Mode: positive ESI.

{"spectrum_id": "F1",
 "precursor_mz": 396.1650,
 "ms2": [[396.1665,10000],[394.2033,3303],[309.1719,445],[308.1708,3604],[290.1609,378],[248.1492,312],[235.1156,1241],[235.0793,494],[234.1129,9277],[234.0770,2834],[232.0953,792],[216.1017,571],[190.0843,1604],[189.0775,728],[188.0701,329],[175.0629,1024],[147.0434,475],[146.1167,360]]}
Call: Ion C19H26NO8+, likely [M+H]+ of C19H25NO8; structure open. A better scan would help confirm this. (p = 0.71). Eluted at 1.2 min.
Peak formulas, by exact mass: 147.0434: C9H7O2+ | 175.0629: C10H9NO2+• | 216.1017: C13H14NO2+ (loss of C6H12O6) | 232.0953: C13H14NO3+ (loss of C6H12O5) | 234.0770: C12H12NO4+ (loss of C7H14O4) | 234.1129: C13H16NO3+ (loss of C6H10O5) | 396.1665: C19H26NO8+ (precursor)

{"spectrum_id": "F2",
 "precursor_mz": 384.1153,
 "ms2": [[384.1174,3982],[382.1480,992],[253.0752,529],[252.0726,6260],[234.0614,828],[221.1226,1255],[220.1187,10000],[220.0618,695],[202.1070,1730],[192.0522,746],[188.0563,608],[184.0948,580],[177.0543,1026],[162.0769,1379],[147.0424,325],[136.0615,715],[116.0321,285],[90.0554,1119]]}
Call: Likely S-N6-succinyladenosine, O=C(O)CC(Nc1ncnc2c1ncn2C1OC(CO)C(O)C1O)C(=O)O (C14H17N5O8, [M+H]+). (p = 0.74). Eluted at 1.2 min.
Ranked candidates for C14H17N5O8 [M+H]+: S-N6-succinyladenosine, O=C(O)CC(Nc1ncnc2c1ncn2C1OC(CO)C(O)C1O)C(=O)O (0.74) | not listed (0.26)
Peak formulas, by exact mass: 90.0554: C3H8NO2+ | 136.0615: C5H6N5+ protonated adenine | 162.0769: C7H8N5+ | 177.0543: C10H9O3+ | 188.0563: C8H6N5O+ (loss of C6H12O7) | 192.0522: C7H6N5O2+ (loss of C7H12O6) | 252.0726: C9H10N5O4+ (piece *n1cnc2c(NC(CC(=O)O)C(=O)O)ncnc21) | 384.1174: C14H18N5O8+ (precursor)

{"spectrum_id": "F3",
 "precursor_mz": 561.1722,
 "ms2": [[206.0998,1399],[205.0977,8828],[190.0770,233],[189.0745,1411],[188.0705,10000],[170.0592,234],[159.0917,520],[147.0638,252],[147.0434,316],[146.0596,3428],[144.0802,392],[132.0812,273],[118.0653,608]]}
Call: Fragments with one fitting formula: 159.0917 C10H11N2+, 118.0653 C8H8N+. Ranked ion formulas (unconfirmed): C18H35N4O12P2+, score 0.13. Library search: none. Eluted at 1.2 min.

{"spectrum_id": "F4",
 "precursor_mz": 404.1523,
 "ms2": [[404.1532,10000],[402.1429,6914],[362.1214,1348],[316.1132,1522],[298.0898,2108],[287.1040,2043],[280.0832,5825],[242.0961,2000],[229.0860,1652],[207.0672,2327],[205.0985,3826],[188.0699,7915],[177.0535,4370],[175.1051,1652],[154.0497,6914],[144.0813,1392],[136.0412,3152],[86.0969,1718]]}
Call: Fragments with one fitting formula: 154.0497 C7H8NO3+, 144.0813 C10H10N+, 86.0969 C5H12N+. Commonly read as 86.0969 (leucine or isoleucine immonium), though other structures fit. No confident formula. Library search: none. Eluted at 1.2 min.

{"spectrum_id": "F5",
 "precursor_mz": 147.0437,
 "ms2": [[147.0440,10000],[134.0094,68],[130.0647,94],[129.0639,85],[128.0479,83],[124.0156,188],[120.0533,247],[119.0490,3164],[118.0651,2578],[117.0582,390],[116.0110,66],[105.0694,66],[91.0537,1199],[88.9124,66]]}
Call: The ion is C9H7O2+. A better scan would help confirm this. (p = 0.97). Eluted at 1.2 min.
Peak formulas, by exact mass: 91.0537: C7H7+ (loss of C2O2) | 119.0490: C8H7O+ (loss of CO) | 147.0440: C9H7O2+ (precursor)

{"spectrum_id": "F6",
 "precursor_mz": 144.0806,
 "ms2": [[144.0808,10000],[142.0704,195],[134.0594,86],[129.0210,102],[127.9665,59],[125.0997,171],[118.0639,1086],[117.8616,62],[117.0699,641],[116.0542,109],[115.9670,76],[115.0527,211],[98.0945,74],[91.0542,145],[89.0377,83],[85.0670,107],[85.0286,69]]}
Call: The ion is C10H10N+. A better scan would help confirm this. Eluted at 1.3 min.

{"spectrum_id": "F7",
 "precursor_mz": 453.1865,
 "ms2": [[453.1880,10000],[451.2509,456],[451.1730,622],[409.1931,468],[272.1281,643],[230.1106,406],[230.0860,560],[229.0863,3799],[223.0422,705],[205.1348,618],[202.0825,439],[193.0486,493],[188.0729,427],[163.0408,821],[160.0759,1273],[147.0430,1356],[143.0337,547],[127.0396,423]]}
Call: Ion C21H29N2O9+, likely [M+H]+ of C21H28N2O9; structure open. A better scan would help confirm this. (p = 0.90). Eluted at 1.3 min.
Ranked candidates for C21H28N2O9 [M+H]+: CN(C)CCc1c[nH]c2ccc(OC3OC(COC(=O)CC(=O)O)C(O)C(O)C3O)cc12 (in silico) (0.10) | CN(C)CCc1c[nH]c2cccc(OC3OC(COC(=O)CC(=O)O)C(O)C(O)C3O)c12 (in silico) (0.05) | not listed (0.85)
Peak formulas, by exact mass: 127.0396: C6H7O3+ | 143.0337: C6H7O4+ | 147.0430: C9H7O2+ | 160.0759: C10H10NO+ | 193.0486: C10H9O4+ | 229.0863: C14H13O3+ | 230.0860: C6H16NO8+ | 272.1281: C16H18NO3+ (loss of C5H11NO6) | 453.1880: C21H29N2O9+ (precursor)

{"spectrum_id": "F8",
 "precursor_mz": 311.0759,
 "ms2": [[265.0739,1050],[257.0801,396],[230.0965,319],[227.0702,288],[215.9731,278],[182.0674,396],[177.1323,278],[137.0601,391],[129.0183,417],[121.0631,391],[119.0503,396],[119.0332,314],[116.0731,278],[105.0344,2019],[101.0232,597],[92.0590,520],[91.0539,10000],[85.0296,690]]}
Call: Fragments with one fitting formula: 101.0232 C4H5O3+, 91.0539 C7H7+. Commonly read as 91.0539 (benzyl or tropylium), though other structures fit. No confident formula. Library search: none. Eluted at 1.3 min.

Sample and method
Source: Citrus sinensis
Mass spectrometer: maXis 4G
Preparation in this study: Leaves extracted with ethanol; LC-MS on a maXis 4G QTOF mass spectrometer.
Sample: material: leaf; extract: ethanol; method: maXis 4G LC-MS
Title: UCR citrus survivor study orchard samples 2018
